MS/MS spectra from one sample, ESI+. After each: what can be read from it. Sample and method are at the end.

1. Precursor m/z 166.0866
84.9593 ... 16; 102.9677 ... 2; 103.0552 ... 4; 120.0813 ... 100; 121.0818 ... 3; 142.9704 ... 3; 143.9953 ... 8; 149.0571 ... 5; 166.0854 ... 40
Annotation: [M+H]+ of C9H11NO2, probably Phenylalanine, NC(Cc1ccccc1)C(=O)O. Class: Carboxylic acids and derivatives. A better scan would help confirm this. (p = 0.88). RT = 38 s.
Ranked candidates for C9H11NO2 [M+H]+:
- Phenylalanine, NC(Cc1ccccc1)C(=O)O (0.88)
- something else (0.12)
Peaks:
- 166.0854 precursor
- 120.0813 C8H10N+ phenylalanine immonium

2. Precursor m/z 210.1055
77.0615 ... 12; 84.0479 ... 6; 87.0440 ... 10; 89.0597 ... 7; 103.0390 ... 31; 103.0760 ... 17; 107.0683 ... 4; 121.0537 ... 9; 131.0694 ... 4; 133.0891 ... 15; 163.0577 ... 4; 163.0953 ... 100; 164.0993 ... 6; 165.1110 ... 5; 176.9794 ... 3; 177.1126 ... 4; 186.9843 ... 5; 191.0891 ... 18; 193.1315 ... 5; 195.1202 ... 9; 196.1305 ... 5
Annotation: Not annotated. RT = 55 s

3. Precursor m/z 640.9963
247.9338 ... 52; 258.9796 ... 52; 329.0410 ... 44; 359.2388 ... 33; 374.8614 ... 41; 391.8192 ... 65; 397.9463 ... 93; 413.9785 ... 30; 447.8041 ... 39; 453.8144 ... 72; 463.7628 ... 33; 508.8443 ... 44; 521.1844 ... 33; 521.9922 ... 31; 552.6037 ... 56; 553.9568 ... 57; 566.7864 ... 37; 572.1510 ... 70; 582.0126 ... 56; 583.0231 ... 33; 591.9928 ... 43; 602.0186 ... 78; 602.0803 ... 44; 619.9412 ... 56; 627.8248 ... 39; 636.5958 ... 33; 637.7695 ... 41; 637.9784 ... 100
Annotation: Reads as inorganic or metal-containing ion. (p = 0.65). RT = 84 s

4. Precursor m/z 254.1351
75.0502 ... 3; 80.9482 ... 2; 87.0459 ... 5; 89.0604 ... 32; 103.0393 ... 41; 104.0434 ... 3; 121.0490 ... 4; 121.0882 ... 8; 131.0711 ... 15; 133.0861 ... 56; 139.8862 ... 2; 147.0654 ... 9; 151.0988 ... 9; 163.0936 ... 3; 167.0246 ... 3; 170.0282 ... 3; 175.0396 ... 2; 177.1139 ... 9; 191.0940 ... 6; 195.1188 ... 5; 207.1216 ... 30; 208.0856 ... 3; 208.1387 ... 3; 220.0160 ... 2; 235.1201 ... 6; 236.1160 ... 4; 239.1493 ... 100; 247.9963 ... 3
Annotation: Low-mass fragments fit 103.0393 C4H7O3+, 89.0604 C4H9O2+. Possible markers: 89.0604 (polyethylene glycol unit). RT = 107 s

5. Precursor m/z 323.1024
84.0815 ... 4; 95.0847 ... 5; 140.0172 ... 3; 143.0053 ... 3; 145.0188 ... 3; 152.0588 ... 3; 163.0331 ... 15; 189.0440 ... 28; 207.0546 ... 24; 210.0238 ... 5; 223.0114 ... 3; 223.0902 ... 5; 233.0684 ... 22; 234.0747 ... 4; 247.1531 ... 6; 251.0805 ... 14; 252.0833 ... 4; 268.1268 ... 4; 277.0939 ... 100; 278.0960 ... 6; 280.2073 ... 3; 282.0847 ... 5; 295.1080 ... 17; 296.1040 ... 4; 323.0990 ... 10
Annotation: Tentative composition C18H15N2O4+. A better scan would help confirm this. RT = 107 s

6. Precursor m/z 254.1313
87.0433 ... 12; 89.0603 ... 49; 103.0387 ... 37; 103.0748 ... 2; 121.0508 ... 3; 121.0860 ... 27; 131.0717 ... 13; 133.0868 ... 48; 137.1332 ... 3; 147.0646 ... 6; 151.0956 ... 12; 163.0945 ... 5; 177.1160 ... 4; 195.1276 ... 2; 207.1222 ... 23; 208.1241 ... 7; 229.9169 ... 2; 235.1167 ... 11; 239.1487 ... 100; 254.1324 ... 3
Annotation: Unknown. RT = 108 s

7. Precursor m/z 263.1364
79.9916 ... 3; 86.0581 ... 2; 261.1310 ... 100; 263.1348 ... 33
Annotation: Tentative composition C12H20N2NaO3+. This ion alone may not settle the call. RT = 110 s

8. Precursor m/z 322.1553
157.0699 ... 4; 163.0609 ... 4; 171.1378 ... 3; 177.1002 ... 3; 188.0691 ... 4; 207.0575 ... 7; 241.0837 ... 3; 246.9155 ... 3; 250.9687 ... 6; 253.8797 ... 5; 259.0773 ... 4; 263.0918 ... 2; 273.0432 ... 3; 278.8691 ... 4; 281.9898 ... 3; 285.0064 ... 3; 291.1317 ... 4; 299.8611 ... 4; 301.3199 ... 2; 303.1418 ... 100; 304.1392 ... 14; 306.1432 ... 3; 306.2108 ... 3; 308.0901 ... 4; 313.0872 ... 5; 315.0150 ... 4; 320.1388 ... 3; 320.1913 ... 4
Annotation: Tentative composition C19H20N3O2+. A better scan would help confirm this. RT = 118 s

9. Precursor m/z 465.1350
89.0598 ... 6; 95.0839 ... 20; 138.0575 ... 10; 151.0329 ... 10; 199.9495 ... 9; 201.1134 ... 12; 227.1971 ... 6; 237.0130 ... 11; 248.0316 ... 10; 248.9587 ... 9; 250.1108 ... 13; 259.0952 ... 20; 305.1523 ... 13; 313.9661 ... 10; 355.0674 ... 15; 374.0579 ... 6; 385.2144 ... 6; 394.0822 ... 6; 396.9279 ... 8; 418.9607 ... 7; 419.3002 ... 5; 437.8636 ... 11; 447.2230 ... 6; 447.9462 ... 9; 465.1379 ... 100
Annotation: Tentative composition C20H26NaO11+. A better scan would help confirm this. RT = 127 s

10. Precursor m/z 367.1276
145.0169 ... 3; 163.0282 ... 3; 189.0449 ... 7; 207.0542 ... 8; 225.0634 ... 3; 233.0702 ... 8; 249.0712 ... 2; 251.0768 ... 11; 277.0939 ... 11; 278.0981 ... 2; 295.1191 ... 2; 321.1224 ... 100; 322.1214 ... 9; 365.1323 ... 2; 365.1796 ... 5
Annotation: Tentative composition C20H19N2O5+. A better scan would help confirm this. (p = 0.82). RT = 128 s.
Peaks:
- 321.1224 C19H17N2O3+ (CH2O2 lost)
- 277.0939 C14H15NO5+•
- 251.0768 C12H13NO5+•
- 233.0702 C15H9N2O+
- 207.0542 C13H7N2O+

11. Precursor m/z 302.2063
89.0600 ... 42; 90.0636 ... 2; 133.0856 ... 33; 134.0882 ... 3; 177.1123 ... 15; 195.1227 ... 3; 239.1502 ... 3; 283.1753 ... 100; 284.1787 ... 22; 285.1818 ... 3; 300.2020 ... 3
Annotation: Reads as magnesium adduct ion (MgC16H31O2Na+). (p = 0.53). RT = 129 s

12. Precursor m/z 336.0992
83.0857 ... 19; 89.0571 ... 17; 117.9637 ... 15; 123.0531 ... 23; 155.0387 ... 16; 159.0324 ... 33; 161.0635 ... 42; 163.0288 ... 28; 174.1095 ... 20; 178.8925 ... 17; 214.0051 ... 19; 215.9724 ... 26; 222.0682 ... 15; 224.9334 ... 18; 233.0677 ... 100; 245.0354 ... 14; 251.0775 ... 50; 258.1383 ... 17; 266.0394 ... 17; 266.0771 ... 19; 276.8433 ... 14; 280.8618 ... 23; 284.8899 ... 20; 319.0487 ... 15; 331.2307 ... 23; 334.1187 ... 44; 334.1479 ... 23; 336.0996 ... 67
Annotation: Neutral losses: C3H9NO2 to 245.0354. Low-mass fragments fit 83.0857 C6H11+. RT = 129 s

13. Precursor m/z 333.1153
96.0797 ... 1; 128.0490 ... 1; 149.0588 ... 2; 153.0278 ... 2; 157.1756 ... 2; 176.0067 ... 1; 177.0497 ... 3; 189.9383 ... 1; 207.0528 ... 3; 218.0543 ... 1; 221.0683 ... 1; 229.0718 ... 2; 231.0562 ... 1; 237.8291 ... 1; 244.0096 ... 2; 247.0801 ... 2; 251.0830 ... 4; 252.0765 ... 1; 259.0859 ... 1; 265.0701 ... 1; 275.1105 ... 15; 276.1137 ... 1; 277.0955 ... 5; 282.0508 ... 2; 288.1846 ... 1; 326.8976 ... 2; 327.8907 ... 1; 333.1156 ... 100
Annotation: Tentative composition C12H22NaO9+. A better scan would help confirm this. RT = 131 s

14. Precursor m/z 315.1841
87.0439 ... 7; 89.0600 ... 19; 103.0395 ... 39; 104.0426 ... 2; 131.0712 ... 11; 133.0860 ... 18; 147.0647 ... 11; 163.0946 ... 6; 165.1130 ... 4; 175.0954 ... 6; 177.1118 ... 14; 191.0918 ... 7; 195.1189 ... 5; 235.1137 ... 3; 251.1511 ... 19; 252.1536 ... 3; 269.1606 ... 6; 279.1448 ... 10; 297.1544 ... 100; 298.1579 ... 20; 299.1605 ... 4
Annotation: Reads as magnesium adduct ion (MgC15H31O3S+). (p = 0.50). RT = 131 s

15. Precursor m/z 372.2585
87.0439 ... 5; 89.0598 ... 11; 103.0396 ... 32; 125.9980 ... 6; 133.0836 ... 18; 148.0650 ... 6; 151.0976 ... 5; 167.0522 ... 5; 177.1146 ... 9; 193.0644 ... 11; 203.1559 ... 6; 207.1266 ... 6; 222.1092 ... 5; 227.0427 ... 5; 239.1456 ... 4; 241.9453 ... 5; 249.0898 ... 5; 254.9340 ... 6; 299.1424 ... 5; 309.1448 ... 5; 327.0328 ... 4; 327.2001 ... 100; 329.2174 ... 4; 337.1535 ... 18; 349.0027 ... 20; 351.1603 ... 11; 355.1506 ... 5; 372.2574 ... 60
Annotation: Neutral losses: C2H7N to 327.2001. Low-mass fragments fit 103.0396 C4H7O3+, 89.0598 C4H9O2+. RT = 140 s

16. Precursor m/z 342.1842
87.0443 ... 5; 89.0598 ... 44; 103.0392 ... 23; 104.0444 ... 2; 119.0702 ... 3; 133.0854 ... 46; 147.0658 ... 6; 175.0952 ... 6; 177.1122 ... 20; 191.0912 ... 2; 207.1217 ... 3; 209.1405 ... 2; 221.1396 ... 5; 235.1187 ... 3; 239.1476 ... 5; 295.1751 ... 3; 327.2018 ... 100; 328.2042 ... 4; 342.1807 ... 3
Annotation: Reads as magnesium adduct ion (MgC18H28N3S+). (p = 0.64). RT = 143 s

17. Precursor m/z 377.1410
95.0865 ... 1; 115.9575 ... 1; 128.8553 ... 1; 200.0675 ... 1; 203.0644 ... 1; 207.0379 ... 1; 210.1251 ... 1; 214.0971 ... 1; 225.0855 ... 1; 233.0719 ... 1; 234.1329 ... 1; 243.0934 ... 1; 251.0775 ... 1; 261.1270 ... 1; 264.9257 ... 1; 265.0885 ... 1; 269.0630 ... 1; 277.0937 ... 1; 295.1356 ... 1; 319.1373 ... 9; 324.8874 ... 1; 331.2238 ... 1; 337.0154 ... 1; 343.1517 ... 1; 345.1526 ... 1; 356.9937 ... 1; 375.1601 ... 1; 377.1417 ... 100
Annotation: Tentative composition C14H26NaO10+. A better scan would help confirm this. (p = 0.90). RT = 143 s.
Peaks:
- 377.1417 precursor
- 265.0885 C8H18NaO8+

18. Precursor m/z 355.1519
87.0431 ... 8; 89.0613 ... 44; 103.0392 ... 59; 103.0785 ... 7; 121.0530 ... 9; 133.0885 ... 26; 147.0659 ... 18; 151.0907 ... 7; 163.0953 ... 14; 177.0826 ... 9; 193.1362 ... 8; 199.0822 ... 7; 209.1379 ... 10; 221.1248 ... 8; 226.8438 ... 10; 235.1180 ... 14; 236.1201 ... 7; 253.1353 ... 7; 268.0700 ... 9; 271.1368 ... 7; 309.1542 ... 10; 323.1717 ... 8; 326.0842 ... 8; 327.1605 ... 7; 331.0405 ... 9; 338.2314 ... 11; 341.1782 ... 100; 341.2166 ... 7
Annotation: Low-mass fragments fit 103.0392 C4H7O3+, 87.0431 C4H7O2+. RT = 143 s

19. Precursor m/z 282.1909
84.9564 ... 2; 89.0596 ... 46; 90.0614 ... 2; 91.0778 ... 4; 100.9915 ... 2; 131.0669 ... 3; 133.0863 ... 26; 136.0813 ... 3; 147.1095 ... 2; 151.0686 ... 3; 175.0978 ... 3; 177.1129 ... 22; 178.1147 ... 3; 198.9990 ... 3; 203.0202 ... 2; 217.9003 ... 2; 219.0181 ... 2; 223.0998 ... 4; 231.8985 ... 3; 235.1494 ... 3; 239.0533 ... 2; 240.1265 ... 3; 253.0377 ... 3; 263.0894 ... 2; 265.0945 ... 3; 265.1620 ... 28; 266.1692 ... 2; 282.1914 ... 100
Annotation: Ion formula C12H28NO6+; adduct and structure open. A better scan would help confirm this. (p = 0.96). RT = 144 s.
Peaks:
- 282.1914 precursor
- 89.0596 C4H9O2+

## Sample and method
Organism: Homo sapiens
MS platform: maXis impact HD
Material: stool (fecal swab)
Method: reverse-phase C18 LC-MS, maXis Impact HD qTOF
Extract: 90% ethanol-water
Study: American Gut Phase 1 - Metabolomics
